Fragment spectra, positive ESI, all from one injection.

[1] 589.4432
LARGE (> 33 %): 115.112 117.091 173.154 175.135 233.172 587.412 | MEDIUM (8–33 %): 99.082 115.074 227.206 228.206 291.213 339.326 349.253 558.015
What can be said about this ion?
Ion formula probably C36H61O6+. This scan alone may not settle the call. Observed at 8.6 min.

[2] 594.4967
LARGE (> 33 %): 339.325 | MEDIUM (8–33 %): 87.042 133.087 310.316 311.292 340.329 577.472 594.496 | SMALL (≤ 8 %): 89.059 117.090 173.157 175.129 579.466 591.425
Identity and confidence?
C32H68NO8+; most likely C32H64O8 as [M+NH4]+. No structure assigned. Much of the strong signal is not assigned to this ion. Observed at 8.7 min.

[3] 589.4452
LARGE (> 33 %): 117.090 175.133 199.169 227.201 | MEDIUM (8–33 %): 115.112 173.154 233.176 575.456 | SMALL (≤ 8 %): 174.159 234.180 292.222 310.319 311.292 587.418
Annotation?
Ion formula probably C36H61O6+. This scan alone may not settle the call. Confidence 0.82. Observed at 8.7 min.
Peaks:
115.112 C7H15O+
117.090 C6H13O2+
173.154 C10H21O2+
175.133 C9H19O3+
199.169 C12H23O2+
227.201 C14H27O2+
233.176 C12H25O4+
311.292 C20H39O2+

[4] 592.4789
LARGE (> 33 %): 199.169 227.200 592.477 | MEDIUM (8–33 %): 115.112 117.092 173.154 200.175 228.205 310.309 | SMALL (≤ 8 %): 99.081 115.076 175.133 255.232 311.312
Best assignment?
Ion formula probably C32H66NO8+. Another ion of the same compound would help confirm this. Confidence 0.67. Observed at 8.7 min.
Peaks:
99.081 C6H11O+
115.076 C6H11O2+
115.112 C7H15O+
117.092 C6H13O2+
173.154 C10H21O2+
175.133 C9H19O3+
199.169 C12H23O2+
227.200 C14H27O2+
255.232 C16H31O2+
310.309 C20H40NO+
592.477 C32H66NO8+ precursor

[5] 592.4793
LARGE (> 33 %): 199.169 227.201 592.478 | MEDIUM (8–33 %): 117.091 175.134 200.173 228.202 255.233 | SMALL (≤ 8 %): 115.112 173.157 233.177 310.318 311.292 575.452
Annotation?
Ion formula probably C32H66NO8+. Another ion of the same compound would help confirm this. Confidence 0.71. Observed at 8.7 min.
Peaks:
115.112 C7H15O+
117.091 C6H13O2+
199.169 C12H23O2+
227.201 C14H27O2+
255.233 C16H31O2+
311.292 C20H39O2+
592.478 C32H66NO8+ precursor

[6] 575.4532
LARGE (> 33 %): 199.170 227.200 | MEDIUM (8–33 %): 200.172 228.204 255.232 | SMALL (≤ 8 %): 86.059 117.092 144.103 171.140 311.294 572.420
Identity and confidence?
Likely CCCCCCCCCCCC(=O)OCCOCCOCCOCCOCCOC(=O)CCCCCCCCC or a close isomer (C32H62O8, [M+H]+). Confidence 0.71. Observed at 8.7 min.
Structure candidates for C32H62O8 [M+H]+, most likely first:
CCCCCCCCCCCC(=O)OCCOCCOCCOCCOCCOC(=O)CCCCCCCCC, p=71%
something else, p=29%
Peaks:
199.170 C12H23O2+
227.200 C14H27O2+
255.232 C16H31O2+
311.294 C20H39O2+

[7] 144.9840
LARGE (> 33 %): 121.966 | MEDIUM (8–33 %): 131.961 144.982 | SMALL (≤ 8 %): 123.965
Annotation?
Ion formula probably C5H2N2NaS+. This spectrum alone may not be enough to confirm it. Much of the strong signal is not assigned to this ion. Observed at 8.7 min.

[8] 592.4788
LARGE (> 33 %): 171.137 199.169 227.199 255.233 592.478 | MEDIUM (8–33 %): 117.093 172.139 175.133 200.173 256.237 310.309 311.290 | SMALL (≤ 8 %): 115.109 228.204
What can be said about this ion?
Ion formula probably C32H66NO8+. Another ion of the same compound would help confirm this. Observed at 8.7 min.

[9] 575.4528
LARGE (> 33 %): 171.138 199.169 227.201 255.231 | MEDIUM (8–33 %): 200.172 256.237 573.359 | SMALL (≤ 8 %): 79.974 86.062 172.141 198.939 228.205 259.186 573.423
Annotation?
Ion formula probably C32H63O8+. Confidence 0.64. Observed at 8.7 min.
Structure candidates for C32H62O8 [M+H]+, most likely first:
CCCCCCCCCCCCCC(=O)OCCOCCOCCOCCOCCOC(=O)CCCCCCC (in silico), p=16%
something else, p=84%
Peaks:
171.138 C10H19O2+
199.169 C12H23O2+
227.201 C14H27O2+
255.231 C16H31O2+

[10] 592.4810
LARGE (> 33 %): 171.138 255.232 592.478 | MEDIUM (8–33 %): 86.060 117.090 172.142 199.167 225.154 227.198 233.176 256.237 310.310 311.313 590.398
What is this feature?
Ion formula probably C32H66NO8+. This scan alone may not settle the call. Confidence 0.69. Observed at 8.8 min.
Peaks:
86.060 C4H8NO+
117.090 C6H13O2+
171.138 C10H19O2+
233.176 C15H23NO+•
255.232 C16H31O2+
310.310 C20H40NO+
592.478 C32H66NO8+ precursor

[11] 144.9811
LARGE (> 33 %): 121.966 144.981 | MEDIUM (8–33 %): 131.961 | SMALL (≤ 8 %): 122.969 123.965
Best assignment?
Likely inorganic or metal-containing ion. Confidence 0.80. Observed at 8.8 min.

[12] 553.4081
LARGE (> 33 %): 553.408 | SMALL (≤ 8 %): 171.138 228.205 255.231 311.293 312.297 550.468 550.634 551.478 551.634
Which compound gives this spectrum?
Ion formula probably C30H58NaO7+. This scan alone may not settle the call. Observed at 8.8 min.

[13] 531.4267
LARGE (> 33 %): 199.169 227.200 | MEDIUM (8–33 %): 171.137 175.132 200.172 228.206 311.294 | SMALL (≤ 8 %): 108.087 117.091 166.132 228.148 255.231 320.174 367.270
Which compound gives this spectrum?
Ion formula probably C30H59O7+. This scan alone may not settle the call. Confidence 0.89. Observed at 8.8 min.
Peaks:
171.137 C10H19O2+
175.132 C9H19O3+
199.169 C12H23O2+
227.200 C14H27O2+
311.294 C20H39O2+

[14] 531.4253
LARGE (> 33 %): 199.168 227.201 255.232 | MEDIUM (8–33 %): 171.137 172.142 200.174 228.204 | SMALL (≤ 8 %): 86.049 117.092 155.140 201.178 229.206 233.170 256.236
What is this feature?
Ion formula C30H59O7+; adduct and structure open. This scan alone may not settle the call. Confidence 0.94. Observed at 8.8 min.
Structure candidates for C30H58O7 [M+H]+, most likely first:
CCCCCCCCC(=O)OCC(C)OCC(C)OCC(C)OCC(C)OC(=O)CCCCCCCC, p=7%
CC(C)CCCCCC(=O)OCC(C)OCC(C)OCC(C)OCC(C)OC(=O)CCCCCC(C)C, p=4%
something else, p=89%
Peaks:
171.137 C10H19O2+
199.168 C12H23O2+
227.201 C14H27O2+
255.232 C16H31O2+

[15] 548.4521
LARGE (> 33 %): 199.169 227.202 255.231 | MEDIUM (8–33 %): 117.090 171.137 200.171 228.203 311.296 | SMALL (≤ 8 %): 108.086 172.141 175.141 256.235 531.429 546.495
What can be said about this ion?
Ion formula C30H62NO7+; adduct and structure open. This scan alone may not settle the call. Observed at 8.8 min.

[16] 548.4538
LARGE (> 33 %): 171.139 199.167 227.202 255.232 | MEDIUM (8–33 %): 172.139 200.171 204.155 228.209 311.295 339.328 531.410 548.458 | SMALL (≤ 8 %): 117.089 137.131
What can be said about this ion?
Ion formula probably C30H62NO7+. This scan alone may not settle the call. Confidence 0.82. Observed at 8.8 min.
Peaks:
137.131 C10H17+
171.139 C10H19O2+
255.232 C16H31O2+
311.295 C20H39O2+
548.458 C30H62NO7+ precursor

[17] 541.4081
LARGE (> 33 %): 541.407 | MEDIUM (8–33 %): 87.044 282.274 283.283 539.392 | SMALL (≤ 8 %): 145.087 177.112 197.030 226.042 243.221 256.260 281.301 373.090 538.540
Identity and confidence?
By mass alone: 145.087 C7H13O3+, 87.044 C4H7O2+. Formula: undetermined. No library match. Observed at 8.8 min.

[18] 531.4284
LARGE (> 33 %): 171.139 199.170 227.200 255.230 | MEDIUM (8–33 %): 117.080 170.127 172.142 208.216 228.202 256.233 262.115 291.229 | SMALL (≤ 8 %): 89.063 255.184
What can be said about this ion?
Ion formula C30H59O7+; adduct and structure open. This scan alone may not settle the call. Confidence 0.91. Observed at 8.8 min.
Peaks:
199.170 C12H23O2+
227.200 C14H27O2+
255.230 C16H31O2+

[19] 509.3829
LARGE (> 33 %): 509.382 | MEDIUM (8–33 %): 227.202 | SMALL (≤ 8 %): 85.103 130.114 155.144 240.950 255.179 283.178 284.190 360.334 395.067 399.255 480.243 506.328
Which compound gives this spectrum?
Ion formula probably C30H53O6+. This scan alone may not settle the call. Observed at 8.9 min.

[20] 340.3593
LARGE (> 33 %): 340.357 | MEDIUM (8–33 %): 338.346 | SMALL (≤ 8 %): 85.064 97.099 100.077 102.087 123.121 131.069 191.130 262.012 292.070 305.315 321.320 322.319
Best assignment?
Ion formula C22H46NO+; adduct and structure open. This scan alone may not settle the call. Observed at 8.9 min.

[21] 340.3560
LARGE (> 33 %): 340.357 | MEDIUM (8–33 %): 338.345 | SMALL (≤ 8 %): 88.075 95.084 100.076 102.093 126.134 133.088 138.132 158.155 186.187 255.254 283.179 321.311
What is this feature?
Ion formula probably C22H46NO+. This scan alone may not settle the call. Observed at 8.9 min.

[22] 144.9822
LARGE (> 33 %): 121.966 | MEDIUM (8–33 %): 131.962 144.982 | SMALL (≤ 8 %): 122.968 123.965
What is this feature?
Likely inorganic or metal-containing ion. Confidence 0.80. Observed at 8.9 min.

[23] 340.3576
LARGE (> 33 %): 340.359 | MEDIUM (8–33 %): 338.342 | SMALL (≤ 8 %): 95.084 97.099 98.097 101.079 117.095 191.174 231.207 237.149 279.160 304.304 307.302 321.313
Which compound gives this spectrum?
Ion formula probably C22H46NO+. Observed at 8.9 min.

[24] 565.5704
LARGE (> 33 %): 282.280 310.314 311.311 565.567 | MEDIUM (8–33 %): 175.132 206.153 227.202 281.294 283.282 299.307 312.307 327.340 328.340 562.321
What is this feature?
Ion formula probably C36H73N2O2+. This scan alone may not settle the call. Observed at 9.0 min.

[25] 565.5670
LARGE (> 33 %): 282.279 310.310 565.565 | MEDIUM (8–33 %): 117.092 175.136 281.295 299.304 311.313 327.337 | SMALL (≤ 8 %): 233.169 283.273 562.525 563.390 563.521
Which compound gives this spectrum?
C36H73N2O2+; most likely C36H72N2O2 as [M+H]+. No structure assigned. Confidence 0.80. Observed at 9.0 min.
Structure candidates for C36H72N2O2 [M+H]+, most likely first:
N-[2-(hexadecanoylamino)ethyl]octadecanamide, CCCCCCCCCCCCCCCCCC(=O)NCCNC(=O)CCCCCCCCCCCCCCC, p=20%
N-[4-(hexadecanoylamino)butyl]hexadecanamide, CCCCCCCCCCCCCCCC(=O)NCCCCNC(=O)CCCCCCCCCCCCCCC, p=14%
something else, p=66%
Peaks:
117.092 C6H13O2+
175.136 C12H17N+•
281.295 C18H37N2+
282.279 C18H36NO+
283.273 C17H35N2O+
299.304 C18H39N2O+
310.310 C20H40NO+
327.337 C20H43N2O+
565.565 C36H73N2O2+ precursor

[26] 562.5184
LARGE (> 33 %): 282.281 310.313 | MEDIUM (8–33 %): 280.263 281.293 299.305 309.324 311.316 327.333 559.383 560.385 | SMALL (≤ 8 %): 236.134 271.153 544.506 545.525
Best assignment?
Ion formula C36H68NO3+; adduct and structure open. This scan alone may not settle the call. Observed at 9.0 min.

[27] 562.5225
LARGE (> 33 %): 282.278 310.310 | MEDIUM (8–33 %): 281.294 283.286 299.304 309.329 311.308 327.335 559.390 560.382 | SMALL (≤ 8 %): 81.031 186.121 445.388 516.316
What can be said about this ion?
A weak lead: Cer 36:3;O2, C36H67NO3, [M+H]+. This scan alone may not settle the call. Confidence 0.65. Observed at 9.0 min.
Peaks:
282.278 C18H36NO+
310.310 C20H40NO+

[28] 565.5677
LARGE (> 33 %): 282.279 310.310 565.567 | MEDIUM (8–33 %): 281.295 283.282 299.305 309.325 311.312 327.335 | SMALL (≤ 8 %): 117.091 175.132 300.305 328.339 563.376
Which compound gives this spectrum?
Likely N-[2-(hexadecanoylamino)ethyl]octadecanamide, CCCCCCCCCCCCCCCCCC(=O)NCCNC(=O)CCCCCCCCCCCCCCC or a close isomer (C36H72N2O2, [M+H]+). Likely class: Fatty Acyls. Confidence 0.73. Observed at 9.1 min.
Structure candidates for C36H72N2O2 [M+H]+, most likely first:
N-[2-(hexadecanoylamino)ethyl]octadecanamide, CCCCCCCCCCCCCCCCCC(=O)NCCNC(=O)CCCCCCCCCCCCCCC, p=73%
something else, p=27%
Peaks:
117.091 C6H13O2+
281.295 C18H37N2+
282.279 C18H36NO+
299.305 C18H39N2O+
309.325 C20H41N2+
310.310 C20H40NO+
327.335 C20H43N2O+
565.567 C36H73N2O2+ precursor

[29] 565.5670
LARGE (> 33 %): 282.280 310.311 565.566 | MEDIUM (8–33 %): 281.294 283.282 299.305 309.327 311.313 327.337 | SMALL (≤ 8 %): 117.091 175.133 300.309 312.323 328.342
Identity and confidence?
Likely N-[2-(hexadecanoylamino)ethyl]octadecanamide, CCCCCCCCCCCCCCCCCC(=O)NCCNC(=O)CCCCCCCCCCCCCCC or a close isomer (C36H72N2O2, [M+H]+). Confidence 0.73. Observed at 9.1 min.
Structure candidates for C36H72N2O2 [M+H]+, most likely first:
N-[2-(hexadecanoylamino)ethyl]octadecanamide, CCCCCCCCCCCCCCCCCC(=O)NCCNC(=O)CCCCCCCCCCCCCCC, p=73%
something else, p=27%
Peaks:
281.294 C18H37N2+
282.280 C18H36NO+
299.305 C18H39N2O+
309.327 C20H41N2+
310.311 C20H40NO+
327.337 C20H43N2O+
565.566 C36H73N2O2+ precursor

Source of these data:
Species: Homo sapiens
Instrument: maXis impact HD
Material: stool (fecal swab)
Extract: 90% ethanol-water
Method: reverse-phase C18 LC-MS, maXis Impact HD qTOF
Study: American Gut Phase 1 - Metabolomics
